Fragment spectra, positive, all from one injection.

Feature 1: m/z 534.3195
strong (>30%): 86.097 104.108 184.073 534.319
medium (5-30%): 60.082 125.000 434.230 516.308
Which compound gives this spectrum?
Assigned ions: 434.230 C20H37NO7P+, 184.073 C5H15NO4P+, 125.000 C2H6O4P+, 104.108 C5H14NO+, 86.097 C5H12N+, 60.082 C3H10N+. Likely the lipid PC 18:2 (C26H48NO8P, [M+H]+). Energy setting: 27.5.

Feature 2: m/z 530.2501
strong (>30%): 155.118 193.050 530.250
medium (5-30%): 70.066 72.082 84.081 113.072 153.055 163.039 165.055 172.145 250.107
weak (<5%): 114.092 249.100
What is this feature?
Main product ions: 250.107 C13H16NO4+, 193.050 C10H9O4+, 172.145 C8H18N3O+, 155.118 C8H15N2O+, 72.082 C4H10N+, 70.066 C4H8N+. Tentatively COc1cc(C=CC(=O)NCCCCN(CCCN)C(=O)C=Cc2cc(O)c(O)c(OC)c2)cc(O)c1O or a related isomer (C27H35N3O8, [M+H]+). Energy setting: 27.5.
Candidates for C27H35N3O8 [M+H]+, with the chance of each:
- COc1cc(C=CC(=O)NCCCCN(CCCN)C(=O)C=Cc2cc(O)c(O)c(OC)c2)cc(O)c1O (0.11)
- something else (0.89)

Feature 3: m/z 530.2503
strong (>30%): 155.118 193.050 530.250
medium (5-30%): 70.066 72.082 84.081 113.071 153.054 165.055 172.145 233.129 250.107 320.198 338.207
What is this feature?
Tentatively COc1cc(C=CC(=O)NCCCCN(CCCN)C(=O)C=Cc2cc(O)c(O)c(OC)c2)cc(O)c1O or a related isomer (C27H35N3O8, [M+H]+). Energy setting: 27.5.
Candidates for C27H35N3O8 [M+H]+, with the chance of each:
- COc1cc(C=CC(=O)NCCCCN(CCCN)C(=O)C=Cc2cc(O)c(O)c(OC)c2)cc(O)c1O (0.11)
- something else (0.89)

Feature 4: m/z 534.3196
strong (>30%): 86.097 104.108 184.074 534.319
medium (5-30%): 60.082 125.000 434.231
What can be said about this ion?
Fragments: 184.074 C5H15NO4P+, 104.108 C5H14NO+, 86.097 C5H12N+. Likely the lipid PC 18:2 (C26H48NO8P, [M+H]+). Energy setting: 27.5.

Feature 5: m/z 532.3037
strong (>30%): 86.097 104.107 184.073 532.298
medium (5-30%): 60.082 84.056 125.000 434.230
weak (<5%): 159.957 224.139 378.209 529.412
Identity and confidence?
A weak lead: PC 18:3, C26H46NO8P, [M+H]+. Energy setting: 27.5.

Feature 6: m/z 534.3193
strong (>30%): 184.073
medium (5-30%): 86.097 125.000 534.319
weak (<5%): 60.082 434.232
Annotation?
Main product ions: 184.073 C5H15NO4P+, 125.000 C2H6O4P+, 86.097 C5H12N+. Likely the lipid PC 18:2 (C26H48NO8P, [M+H]+). Energy setting: 27.5.

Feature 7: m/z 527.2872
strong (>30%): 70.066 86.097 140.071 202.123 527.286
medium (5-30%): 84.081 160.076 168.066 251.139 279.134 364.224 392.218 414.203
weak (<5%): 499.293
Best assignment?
Main product ions: 140.071 C7H10NO2+, 86.097 C5H12N+. Best ion formula, uncertain: C28H39N4O6+. Energy setting: 27.5.

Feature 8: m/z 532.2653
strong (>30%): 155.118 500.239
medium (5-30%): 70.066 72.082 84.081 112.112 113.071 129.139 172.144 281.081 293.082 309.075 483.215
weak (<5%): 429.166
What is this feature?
Losses from the precursor: CH4O to 500.239. Assigned ions: 500.239 C26H34N3O7+, 172.144 C8H18N3O+, 155.118 C8H15N2O+, 129.139 C7H17N2+, 112.112 C7H14N+, 72.082 C4H10N+. C27H38N3O8+; most likely C27H37N3O8 as [M+H]+. No structure assigned. Energy setting: 27.5.

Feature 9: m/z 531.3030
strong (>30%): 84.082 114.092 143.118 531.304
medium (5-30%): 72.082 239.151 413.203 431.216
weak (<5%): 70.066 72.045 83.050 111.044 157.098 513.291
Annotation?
Peaks explained: 143.118 C7H15N2O+, 114.092 C6H12NO+, 84.082 C5H10N+, 72.082 C4H10N+. Best ion formula, uncertain: C24H43N4O9+. Energy setting: 27.5.

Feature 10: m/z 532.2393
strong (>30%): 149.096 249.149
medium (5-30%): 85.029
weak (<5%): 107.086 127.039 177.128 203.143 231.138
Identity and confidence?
Fragments: 249.149 C15H21O3+, 149.096 C10H13O+, 127.039 C6H7O3+, 85.029 C4H5O2+. C24H38NO12+; most likely C24H34O12 as [M+NH4]+. No structure assigned. Energy setting: 27.5.

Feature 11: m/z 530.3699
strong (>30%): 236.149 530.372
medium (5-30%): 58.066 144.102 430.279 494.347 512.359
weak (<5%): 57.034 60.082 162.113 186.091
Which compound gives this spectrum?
Losses from the precursor: H2O to 512.359. Fragment formulas: 512.359 C28H50NO7+, 236.149 C10H22NO5+. A weak lead: LDGTS 18:2;O2, C28H51NO8, [M+H]+. Energy setting: 27.5.

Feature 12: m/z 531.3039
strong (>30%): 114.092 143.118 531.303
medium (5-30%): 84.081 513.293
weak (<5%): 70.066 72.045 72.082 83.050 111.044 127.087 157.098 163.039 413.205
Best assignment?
Losses from the precursor: H2O to 513.293. Peaks explained: 143.118 C7H15N2O+, 114.092 C6H12NO+. Best ion formula, uncertain: C24H43N4O9+. Energy setting: 27.5.

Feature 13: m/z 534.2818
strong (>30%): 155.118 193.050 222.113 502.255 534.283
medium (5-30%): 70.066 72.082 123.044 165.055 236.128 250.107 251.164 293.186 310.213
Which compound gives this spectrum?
Fragments with one fitting formula: 155.118 C8H15N2O+, 123.044 C7H7O2+. Tentative formulas, best first: C27H40N3O8+ (86% of fragment height). Energy setting: 27.5.

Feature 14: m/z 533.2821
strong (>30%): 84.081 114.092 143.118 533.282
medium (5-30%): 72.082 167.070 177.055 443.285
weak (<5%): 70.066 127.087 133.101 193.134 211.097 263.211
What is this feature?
Fragments with one fitting formula: 143.118 C7H15N2O+, 114.092 C6H12NO+, 84.081 C5H10N+. Tentative formulas, best first: C23H41N4O10+ (89% of fragment height). Energy setting: 27.5.

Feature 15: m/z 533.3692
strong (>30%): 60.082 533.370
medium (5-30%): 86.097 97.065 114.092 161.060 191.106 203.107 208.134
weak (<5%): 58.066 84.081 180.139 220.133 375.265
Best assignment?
Fragments: 203.107 C13H15O2+, 114.092 C6H12NO+, 86.097 C5H12N+, 60.082 C3H10N+. Best ion formula, uncertain: C29H49N4O5+. Energy setting: 27.5.

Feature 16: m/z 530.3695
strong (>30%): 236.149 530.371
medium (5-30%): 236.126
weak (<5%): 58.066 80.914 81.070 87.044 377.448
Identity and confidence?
Fragments: 236.149 C10H22NO5+, 87.044 C4H7O2+, 81.070 C6H9+. A weak lead: LDGTS 18:2;O2, C28H51NO8, [M+H]+. Energy setting: 27.5.

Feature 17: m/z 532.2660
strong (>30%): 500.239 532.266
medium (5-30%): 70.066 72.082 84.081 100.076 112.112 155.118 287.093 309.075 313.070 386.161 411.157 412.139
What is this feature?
Losses from the precursor: CH4O to 500.239. Main product ions: 500.239 C26H34N3O7+, 155.118 C8H15N2O+, 112.112 C7H14N+, 72.082 C4H10N+. C27H38N3O8+; most likely C27H37N3O8 as [M+H]+. No structure assigned. Energy setting: 27.5.

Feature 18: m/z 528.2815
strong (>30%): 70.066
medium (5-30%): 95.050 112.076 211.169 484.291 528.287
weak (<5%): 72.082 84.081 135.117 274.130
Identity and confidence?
Losses from the precursor: CO2 to 484.291. Fragments with one fitting formula: 112.076 C6H10NO+, 95.050 C6H7O+. Energy setting: 27.5.

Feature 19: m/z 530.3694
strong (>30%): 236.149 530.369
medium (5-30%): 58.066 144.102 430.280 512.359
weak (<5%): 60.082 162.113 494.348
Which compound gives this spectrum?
Losses from the precursor: H2O to 512.359. Assigned ions: 512.359 C28H50NO7+, 236.149 C10H22NO5+. A weak lead: LDGTS 18:2;O2, C28H51NO8, [M+H]+. Energy setting: 27.5.

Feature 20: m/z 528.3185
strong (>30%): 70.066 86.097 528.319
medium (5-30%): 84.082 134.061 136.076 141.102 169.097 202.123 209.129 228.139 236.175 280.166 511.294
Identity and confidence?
Fragment formulas: 86.097 C5H12N+, 70.066 C4H8N+. C28H42N5O5+; most likely C28H41N5O5 as [M+H]+. No structure assigned. Likely class: Polypeptides. Energy setting: 27.5.

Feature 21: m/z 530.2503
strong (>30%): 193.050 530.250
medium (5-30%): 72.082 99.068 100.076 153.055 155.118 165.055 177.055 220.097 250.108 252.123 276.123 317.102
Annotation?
Peaks explained: 193.050 C10H9O4+, 165.055 C9H9O3+. C27H36N3O8+; most likely C27H35N3O8 as [M+H]+. No structure assigned. Likely class: Cinnamic acids and derivatives. Energy setting: 27.5.
Candidates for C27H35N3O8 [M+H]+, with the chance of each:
- COc1cc(C=CC(=O)NCCCCN(CCCN)C(=O)C=Cc2cc(O)c(O)c(OC)c2)cc(O)c1O (0.20)
- something else (0.80)

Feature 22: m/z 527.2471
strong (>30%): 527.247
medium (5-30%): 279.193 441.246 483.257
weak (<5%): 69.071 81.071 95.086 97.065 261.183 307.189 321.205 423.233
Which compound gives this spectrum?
Losses from the precursor: CO2 to 483.257. C24H40NaO11+; most likely C24H40O11 as [M+Na]+. No structure assigned. Energy setting: 27.5.

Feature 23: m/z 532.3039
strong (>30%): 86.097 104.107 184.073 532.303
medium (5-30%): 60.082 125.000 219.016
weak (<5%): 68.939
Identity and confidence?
Main product ions: 184.073 C5H15NO4P+, 104.107 C5H14NO+, 86.097 C5H12N+, 60.082 C3H10N+. Likely the lipid PC 18:3 (C26H46NO8P, [M+H]+). Energy setting: 27.5.

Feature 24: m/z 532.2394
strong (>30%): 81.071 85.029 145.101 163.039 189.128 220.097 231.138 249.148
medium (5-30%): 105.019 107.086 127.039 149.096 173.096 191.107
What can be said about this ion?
Fragments: 249.148 C15H21O3+, 231.138 C15H19O2+, 220.097 C12H14NO3+, 145.101 C11H13+, 85.029 C4H5O2+, 81.071 C6H9+. Best ion formula, uncertain: C24H38NO12+. Energy setting: 27.5.

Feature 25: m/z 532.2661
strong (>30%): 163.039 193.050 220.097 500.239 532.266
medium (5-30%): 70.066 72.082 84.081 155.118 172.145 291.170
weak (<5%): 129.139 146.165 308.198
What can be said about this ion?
Losses from the precursor: CH4O to 500.239. Fragments with one fitting formula: 172.145 C8H18N3O+, 155.118 C8H15N2O+, 84.081 C5H10N+. Tentative formulas, best first: C27H38N3O8+ (90% of fragment height). Energy setting: 27.5.

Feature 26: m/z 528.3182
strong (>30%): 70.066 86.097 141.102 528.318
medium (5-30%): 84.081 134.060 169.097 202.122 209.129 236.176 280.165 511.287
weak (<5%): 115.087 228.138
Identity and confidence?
Main product ions: 280.165 C14H22N3O3+, 236.176 C13H22N3O+, 209.129 C11H17N2O2+, 141.102 C7H13N2O+, 86.097 C5H12N+, 70.066 C4H8N+. C28H42N5O5+; most likely C28H41N5O5 as [M+H]+. No structure assigned. Likely class: Polypeptides. Energy setting: 27.5.

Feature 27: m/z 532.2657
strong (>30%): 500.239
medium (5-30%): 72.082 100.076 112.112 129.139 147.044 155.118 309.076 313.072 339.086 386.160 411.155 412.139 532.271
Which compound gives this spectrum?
Losses from the precursor: CH4O to 500.239. Main product ions: 500.239 C26H34N3O7+, 386.160 C21H24NO6+, 72.082 C4H10N+. C27H38N3O8+; most likely C27H37N3O8 as [M+H]+. No structure assigned. Energy setting: 27.5.

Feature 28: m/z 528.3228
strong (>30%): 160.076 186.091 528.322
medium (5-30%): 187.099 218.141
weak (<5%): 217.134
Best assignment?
Tentative formulas, best first: C33H42N3O3+ (97% of fragment height). Energy setting: 27.5.

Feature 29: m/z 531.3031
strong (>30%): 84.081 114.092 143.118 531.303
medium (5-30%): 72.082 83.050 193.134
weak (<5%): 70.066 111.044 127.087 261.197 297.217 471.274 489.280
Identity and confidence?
Main product ions: 143.118 C7H15N2O+, 114.092 C6H12NO+. Best ion formula, uncertain: C24H43N4O9+. Energy setting: 27.5.

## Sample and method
Species named by the depositors: Selaginella moellendorffii
MS platform: Q Exactive
Project: Reference metabolome of Selaginella moellendorffii, several tissues, redundant spectra removed
